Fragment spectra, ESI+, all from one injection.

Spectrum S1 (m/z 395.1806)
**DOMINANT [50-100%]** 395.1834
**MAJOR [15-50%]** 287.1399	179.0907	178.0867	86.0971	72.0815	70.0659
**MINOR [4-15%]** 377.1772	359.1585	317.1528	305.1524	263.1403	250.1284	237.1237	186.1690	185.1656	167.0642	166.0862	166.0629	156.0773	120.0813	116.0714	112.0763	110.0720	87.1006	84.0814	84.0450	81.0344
Losses from the precursor: C5H8O4 to 263.1403. Low-mass fragments fit 156.0773 C6H10N3O2+, 120.0813 C8H10N+, 116.0714 C5H10NO2+, 112.0763 C6H10NO+, 110.0720 C5H8N3+, 86.0971 C5H12N+, 84.0814 C5H10N+, 84.0450 C4H6NO+, 81.0344 C5H5O+, 72.0815 C4H10N+, 70.0659 C4H8N+. Commonly read as 120.0813 (phenylalanine immonium), 110.0720 (histidine immonium), 86.0971 (leucine or isoleucine immonium), though other structures fit. Eluted at 7.1 min.

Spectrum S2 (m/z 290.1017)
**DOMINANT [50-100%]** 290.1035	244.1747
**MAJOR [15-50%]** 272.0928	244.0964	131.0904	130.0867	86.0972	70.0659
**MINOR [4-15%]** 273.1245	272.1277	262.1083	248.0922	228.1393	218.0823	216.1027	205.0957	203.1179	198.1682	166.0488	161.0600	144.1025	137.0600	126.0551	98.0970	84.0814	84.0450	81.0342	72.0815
Tentative composition C15H16NO5+. Eluted at 7.1 min.

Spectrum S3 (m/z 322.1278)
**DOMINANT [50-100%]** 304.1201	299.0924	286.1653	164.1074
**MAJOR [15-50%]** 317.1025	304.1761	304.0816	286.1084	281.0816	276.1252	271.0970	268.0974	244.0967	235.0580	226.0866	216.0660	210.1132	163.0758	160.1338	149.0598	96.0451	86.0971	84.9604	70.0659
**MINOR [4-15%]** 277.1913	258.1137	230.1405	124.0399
Losses from the precursor: 2 H2O to 286.1084, 3 H2O to 268.0974, CH2O2 + H2O to 258.1137. Low-mass fragments fit 164.1074 C10H14NO+, 160.1338 C8H18NO2+, 124.0399 C6H6NO2+, 96.0451 C5H6NO+, 86.0971 C5H12N+, 70.0659 C4H8N+. Commonly read as 86.0971 (leucine or isoleucine immonium), 70.0659 (proline immonium), though other structures fit. Eluted at 7.1 min.

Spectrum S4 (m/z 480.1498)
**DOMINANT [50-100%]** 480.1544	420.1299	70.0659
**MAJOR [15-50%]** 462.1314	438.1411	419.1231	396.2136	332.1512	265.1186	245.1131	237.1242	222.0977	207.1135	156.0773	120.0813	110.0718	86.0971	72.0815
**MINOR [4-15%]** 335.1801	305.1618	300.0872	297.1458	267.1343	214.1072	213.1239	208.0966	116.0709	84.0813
Losses from the precursor: C2H2O to 438.1411, C2H4O2 to 420.1299, C6H12O6 to 300.0872. Low-mass fragments fit 156.0773 C6H10N3O2+, 120.0813 C8H10N+, 116.0709 C5H10NO2+, 110.0718 C5H8N3+, 86.0971 C5H12N+, 84.0813 C5H10N+, 72.0815 C4H10N+, 70.0659 C4H8N+. Commonly read as 120.0813 (phenylalanine immonium), 110.0718 (histidine immonium), 86.0971 (leucine or isoleucine immonium), though other structures fit. Eluted at 7.1 min.

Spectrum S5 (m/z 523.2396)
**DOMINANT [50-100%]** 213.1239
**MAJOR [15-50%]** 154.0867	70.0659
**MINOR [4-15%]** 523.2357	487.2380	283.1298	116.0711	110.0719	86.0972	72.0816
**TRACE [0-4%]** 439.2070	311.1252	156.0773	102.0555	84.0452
Low-mass fragments fit 154.0867 C8H12NO2+, 116.0711 C5H10NO2+, 110.0719 C5H8N3+, 86.0972 C5H12N+, 72.0816 C4H10N+, 70.0659 C4H8N+. Commonly read as 70.0659 (proline immonium), though other structures fit. Tentative formulas, best first: C24H35N4O9+ (score 0.16, explains 90%). Eluted at 7.1 min.

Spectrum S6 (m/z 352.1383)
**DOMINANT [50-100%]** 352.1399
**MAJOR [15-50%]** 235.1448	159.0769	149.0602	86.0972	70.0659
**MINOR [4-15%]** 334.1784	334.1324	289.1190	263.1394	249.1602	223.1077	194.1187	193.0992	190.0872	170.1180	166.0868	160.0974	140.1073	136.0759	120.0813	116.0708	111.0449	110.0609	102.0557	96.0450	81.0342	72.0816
Tentative composition C17H22NO7+. A better scan would help confirm this. Confidence 0.88. Eluted at 7.1 min.
Peaks: 352.1399 = C17H22NO7+ precursor | 194.1187 = C11H16NO2+ | 190.0872 = C11H12NO2+ | 170.1180 = C9H16NO2+ | 166.0868 = C9H12NO2+ | 160.0974 = C7H14NO3+ | 149.0602 = C9H9O2+ | 140.1073 = C8H14NO+ | 136.0759 = C8H10NO+ | 120.0813 = C8H10N+ | 116.0708 = C5H10NO2+ | 111.0449 = C6H7O2+ | 110.0609 = C6H8NO+ | 102.0557 = C4H8NO2+ | 96.0450 = C5H6NO+ | 86.0972 = C5H12N+ | 81.0342 = C5H5O+ | 72.0816 = C4H10N+ | 70.0659 = C4H8N+

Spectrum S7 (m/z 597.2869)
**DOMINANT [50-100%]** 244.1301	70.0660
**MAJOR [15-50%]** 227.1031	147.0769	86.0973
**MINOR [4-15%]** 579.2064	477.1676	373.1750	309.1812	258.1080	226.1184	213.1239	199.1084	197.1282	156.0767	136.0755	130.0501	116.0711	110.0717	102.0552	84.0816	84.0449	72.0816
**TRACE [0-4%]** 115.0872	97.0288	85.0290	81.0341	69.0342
Low-mass fragments fit 147.0769 C5H11N2O3+, 130.0501 C5H8NO3+, 116.0711 C5H10NO2+, 110.0717 C5H8N3+, 102.0552 C4H8NO2+, 86.0973 C5H12N+, 84.0449 C4H6NO+, 72.0816 C4H10N+, 70.0660 C4H8N+. Commonly read as 86.0973 (leucine or isoleucine immonium), 70.0660 (proline immonium), though other structures fit. Eluted at 7.1 min.

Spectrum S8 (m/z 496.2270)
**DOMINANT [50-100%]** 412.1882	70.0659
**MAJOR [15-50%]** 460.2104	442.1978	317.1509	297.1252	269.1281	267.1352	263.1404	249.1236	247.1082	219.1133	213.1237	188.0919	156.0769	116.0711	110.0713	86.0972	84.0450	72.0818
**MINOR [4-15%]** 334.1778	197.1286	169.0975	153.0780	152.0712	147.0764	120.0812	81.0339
Losses from the precursor: 3 H2O to 442.1978. Low-mass fragments fit 169.0975 C8H13N2O2+, 153.0780 C6H9N4O+, 152.0712 C8H10NO2+, 120.0812 C8H10N+, 116.0711 C5H10NO2+, 110.0713 C5H8N3+, 86.0972 C5H12N+, 84.0450 C4H6NO+, 81.0339 C5H5O+, 70.0659 C4H8N+. Commonly read as 110.0713 (histidine immonium), 86.0972 (leucine or isoleucine immonium), 84.0450 (glutamate or glutamine fragment), though other structures fit. Eluted at 7.1 min.

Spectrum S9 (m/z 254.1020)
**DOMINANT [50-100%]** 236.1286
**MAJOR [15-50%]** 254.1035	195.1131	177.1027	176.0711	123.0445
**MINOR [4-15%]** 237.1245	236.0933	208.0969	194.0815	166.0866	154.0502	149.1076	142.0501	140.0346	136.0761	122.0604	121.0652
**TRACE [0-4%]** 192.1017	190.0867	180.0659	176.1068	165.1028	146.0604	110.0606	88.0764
C12H16NO5+; most likely C12H15NO5 as [M+H]+. No structure assigned. Some main peaks are unassigned, so the spectrum may be mixed. Eluted at 7.1 min.

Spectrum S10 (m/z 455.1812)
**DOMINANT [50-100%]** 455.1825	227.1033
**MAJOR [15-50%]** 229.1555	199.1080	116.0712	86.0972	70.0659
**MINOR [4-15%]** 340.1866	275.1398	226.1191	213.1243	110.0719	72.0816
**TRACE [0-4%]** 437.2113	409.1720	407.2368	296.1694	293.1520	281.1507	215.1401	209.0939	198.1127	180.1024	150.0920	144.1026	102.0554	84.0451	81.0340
Low-mass fragments fit 144.1026 C7H14NO2+, 116.0712 C5H10NO2+, 110.0719 C5H8N3+, 86.0972 C5H12N+, 72.0816 C4H10N+, 70.0659 C4H8N+. Commonly read as 86.0972 (leucine or isoleucine immonium), 70.0659 (proline immonium), though other structures fit. Eluted at 7.1 min.

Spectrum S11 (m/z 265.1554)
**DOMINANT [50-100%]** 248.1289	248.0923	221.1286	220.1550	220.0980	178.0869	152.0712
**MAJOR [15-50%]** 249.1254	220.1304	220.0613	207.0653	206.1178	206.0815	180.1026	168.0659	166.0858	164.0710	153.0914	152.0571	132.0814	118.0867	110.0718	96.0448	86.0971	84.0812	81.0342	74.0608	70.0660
Tentative composition C14H21N2O3+. A better scan would help confirm this. Confidence 0.56. Eluted at 7.1 min.
Possible structures for C14H20N2O3 [M+H]+ (probability): 0.41 Valylphenylalanine, CC(C)C(N)C(=O)NC(Cc1ccccc1)C(=O)O | 0.59 not listed
Peaks: 249.1254 = C13H17N2O3+ | 248.1289 = C14H18NO3+ | 221.1286 = C12H17N2O2+ | 220.0980 = C12H14NO3+ | 206.1178 = C12H16NO2+ | 206.0815 = C11H12NO3+ | 180.1026 = C10H14NO2+ | 178.0869 = C10H12NO2+ | 168.0659 = C8H10NO3+ | 164.0710 = C9H10NO2+ | 153.0914 = C9H13O2+ | 152.0712 = C8H10NO2+ | 132.0814 = C9H10N+ | 118.0867 = C5H12NO2+ | 96.0448 = C5H6NO+ | 86.0971 = C5H12N+ | 84.0812 = C5H10N+ | 81.0342 = C5H5O+ | 74.0608 = C3H8NO+ | 70.0660 = C4H8N+

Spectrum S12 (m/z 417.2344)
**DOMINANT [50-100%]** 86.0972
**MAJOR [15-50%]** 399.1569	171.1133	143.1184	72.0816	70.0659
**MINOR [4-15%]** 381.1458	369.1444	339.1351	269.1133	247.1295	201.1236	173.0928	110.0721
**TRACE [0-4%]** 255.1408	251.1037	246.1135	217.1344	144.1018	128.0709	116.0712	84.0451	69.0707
Tentative composition C18H33N4O7+. Confidence 0.56. Eluted at 7.1 min.
Peaks: 247.1295 = C10H19N2O5+ | 201.1236 = C9H17N2O3+ | 173.0928 = C7H13N2O3+ | 171.1133 = C8H15N2O2+ | 143.1184 = C7H15N2O+ | 110.0721 = C5H8N3+ | 86.0972 = C5H12N+ | 72.0816 = C4H10N+ | 70.0659 = C4H8N+

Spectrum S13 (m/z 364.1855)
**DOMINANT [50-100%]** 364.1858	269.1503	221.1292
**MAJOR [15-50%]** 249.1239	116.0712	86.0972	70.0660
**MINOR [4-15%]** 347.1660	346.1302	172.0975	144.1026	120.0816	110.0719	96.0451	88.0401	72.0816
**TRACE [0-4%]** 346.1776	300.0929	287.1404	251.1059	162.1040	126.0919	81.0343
Tentative formulas, best first: C18H26N3O5+ (score 0.57, explains 84%). Top candidate: [M+H]+ of C18H25N3O5. Assuming C18H26N3O5+: fragments: 269.1503 C13H21N2O4+, 249.1239 C13H17N2O3+, 221.1292 C12H17N2O2+, 172.0975 C8H14NO3+, 144.1026 C7H14NO2+, 120.0816 C8H10N+, 116.0712 C5H10NO2+, 110.0719 C5H8N3+, 96.0451 C5H6NO+, 88.0401 C3H6NO2+, 86.0972 C5H12N+, 72.0816 C4H10N+, 70.0660 C4H8N+. Eluted at 7.1 min.

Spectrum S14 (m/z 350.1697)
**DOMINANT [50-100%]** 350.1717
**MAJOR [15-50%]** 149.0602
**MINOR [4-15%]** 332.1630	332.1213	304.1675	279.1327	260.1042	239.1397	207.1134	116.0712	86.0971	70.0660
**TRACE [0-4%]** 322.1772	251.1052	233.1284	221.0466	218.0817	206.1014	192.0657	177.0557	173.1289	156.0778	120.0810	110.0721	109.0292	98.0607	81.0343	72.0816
C17H24N3O5+; most likely C17H23N3O5 as [M+H]+. No structure assigned. Confidence 0.84. Eluted at 7.1 min.
Peaks: 350.1717 = C17H24N3O5+ precursor | 332.1630 = C17H22N3O4+ | 322.1772 = C16H24N3O4+ | 304.1675 = C16H22N3O3+ | 260.1042 = C13H14N3O3+ | 239.1397 = C12H19N2O3+ | 218.0817 = C12H12NO3+ | 207.1134 = C11H15N2O2+ | 192.0657 = C10H10NO3+ | 177.0557 = C10H9O3+ | 173.1289 = C8H17N2O2+ | 156.0778 = C6H10N3O2+ | 149.0602 = C9H9O2+ | 120.0810 = C8H10N+ | 116.0712 = C5H10NO2+ | 110.0721 = C5H8N3+ | 109.0292 = C6H5O2+ | 98.0607 = C5H8NO+ | 86.0971 = C5H12N+ | 81.0343 = C5H5O+ | 72.0816 = C4H10N+ | 70.0660 = C4H8N+

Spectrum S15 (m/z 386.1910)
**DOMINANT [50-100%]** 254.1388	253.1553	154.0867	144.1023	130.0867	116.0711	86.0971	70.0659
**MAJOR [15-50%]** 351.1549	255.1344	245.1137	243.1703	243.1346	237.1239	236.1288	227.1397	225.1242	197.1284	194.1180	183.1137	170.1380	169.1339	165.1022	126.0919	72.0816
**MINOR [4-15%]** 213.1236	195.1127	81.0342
C17H28N3O7+; most likely C17H27N3O7 as [M+H]+. No structure assigned. Confidence 0.83. Eluted at 7.1 min.
Peaks: 255.1344 = C12H19N2O4+ | 253.1553 = C13H21N2O3+ | 245.1137 = C10H17N2O5+ | 243.1346 = C11H19N2O4+ | 237.1239 = C12H17N2O3+ | 236.1288 = C13H18NO3+ | 227.1397 = C11H19N2O3+ | 225.1242 = C11H17N2O3+ | 213.1236 = C10H17N2O3+ | 197.1284 = C10H17N2O2+ | 194.1180 = C11H16NO2+ | 183.1137 = C9H15N2O2+ | 169.1339 = C9H17N2O+ | 165.1022 = C9H13N2O+ | 154.0867 = C8H12NO2+ | 144.1023 = C7H14NO2+ | 130.0867 = C6H12NO2+ | 126.0919 = C7H12NO+ | 116.0711 = C5H10NO2+ | 86.0971 = C5H12N+ | 81.0342 = C5H5O+ | 72.0816 = C4H10N+ | 70.0659 = C4H8N+

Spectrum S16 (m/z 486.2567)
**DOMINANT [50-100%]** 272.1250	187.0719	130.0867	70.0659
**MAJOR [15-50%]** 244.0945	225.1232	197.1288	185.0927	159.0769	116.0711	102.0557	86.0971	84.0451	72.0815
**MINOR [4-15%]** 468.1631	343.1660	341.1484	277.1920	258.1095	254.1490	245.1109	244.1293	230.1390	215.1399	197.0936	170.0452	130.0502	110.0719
Low-mass fragments fit 159.0769 C6H11N2O3+, 130.0867 C6H12NO2+, 130.0502 C5H8NO3+, 116.0711 C5H10NO2+, 110.0719 C5H8N3+, 102.0557 C4H8NO2+, 86.0971 C5H12N+, 84.0451 C4H6NO+, 72.0815 C4H10N+, 70.0659 C4H8N+. Commonly read as 86.0971 (leucine or isoleucine immonium), 84.0451 (glutamate or glutamine fragment), 70.0659 (proline immonium), though other structures fit. Eluted at 7.1 min.

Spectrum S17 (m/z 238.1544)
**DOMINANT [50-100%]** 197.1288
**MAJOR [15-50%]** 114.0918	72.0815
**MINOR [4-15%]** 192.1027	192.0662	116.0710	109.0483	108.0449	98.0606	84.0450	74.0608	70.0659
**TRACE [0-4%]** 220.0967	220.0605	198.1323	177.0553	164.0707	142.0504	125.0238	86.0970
Tentative composition C12H20N3O2+. Confidence 0.55. Eluted at 7.1 min.
Peaks: 197.1288 = C10H17N2O2+ | 192.1027 = C11H14NO2+ | 116.0710 = C5H10NO2+ | 114.0918 = C6H12NO+ | 108.0449 = C6H6NO+ | 98.0606 = C5H8NO+ | 84.0450 = C4H6NO+ | 74.0608 = C3H8NO+ | 72.0815 = C4H10N+ | 70.0659 = C4H8N+

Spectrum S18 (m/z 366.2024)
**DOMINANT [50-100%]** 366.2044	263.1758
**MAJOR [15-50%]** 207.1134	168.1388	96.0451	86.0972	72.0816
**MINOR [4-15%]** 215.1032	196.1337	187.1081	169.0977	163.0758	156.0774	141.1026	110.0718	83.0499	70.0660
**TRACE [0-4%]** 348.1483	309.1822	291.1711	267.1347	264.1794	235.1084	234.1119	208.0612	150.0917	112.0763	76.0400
Tentative composition C18H28N3O5+. This ion alone may not settle the call. Confidence 0.68. Eluted at 7.1 min.
Peaks: 366.2044 = C18H28N3O5+ precursor | 309.1822 = C16H25N2O4+ | 291.1711 = C16H23N2O3+ | 267.1347 = C13H19N2O4+ | 263.1758 = C15H23N2O2+ | 235.1084 = C12H15N2O3+ | 215.1032 = C9H15N2O4+ | 208.0612 = C10H10NO4+ | 207.1134 = C11H15N2O2+ | 196.1337 = C11H18NO2+ | 187.1081 = C8H15N2O3+ | 169.0977 = C8H13N2O2+ | 168.1388 = C10H18NO+ | 163.0758 = C10H11O2+ | 156.0774 = C6H10N3O2+ | 150.0917 = C9H12NO+ | 141.1026 = C7H13N2O+ | 110.0718 = C5H8N3+ | 96.0451 = C5H6NO+ | 86.0972 = C5H12N+ | 83.0499 = C5H7O+ | 76.0400 = C2H6NO2+ | 72.0816 = C4H10N+ | 70.0660 = C4H8N+

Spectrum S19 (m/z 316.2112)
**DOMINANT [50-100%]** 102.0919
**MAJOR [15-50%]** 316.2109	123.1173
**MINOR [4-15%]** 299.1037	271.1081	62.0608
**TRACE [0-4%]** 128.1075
C16H30NO5+; most likely C16H29NO5 as [M+H]+. No structure assigned. Likely class: Fatty Acyls. Confidence 0.89. Eluted at 7.1 min.
Possible structures for C16H29NO5 [M+H]+ (probability): 0.11 COC(=O)CCC(=O)OCCN1C(C)(C)CC(O)CC1(C)C | 0.03 CC1(C)CC(OC(=O)CCCC(=O)O)CC(C)(C)N1CCO (in silico) | 0.03 COC(=O)CCC(=O)OC1CC(C)(C)N(CCO)C(C)(C)C1 (in silico) | 0.83 not listed
Peaks: 316.2109 = C16H30NO5+ precursor | 123.1173 = C9H15+ | 102.0919 = C5H12NO+ | 62.0608 = C2H8NO+

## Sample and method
Source given for the study: cereal vinegar sediment (food)
Instrument: Q Exactive HF-X
Method: positive mode, HSS T3, Q Exactive HF-X
Extract: 80% methanol
Material: cereal vinegar sediment
Data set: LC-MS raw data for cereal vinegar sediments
Tags: cereal vinegar sediment, LC-MS
Repository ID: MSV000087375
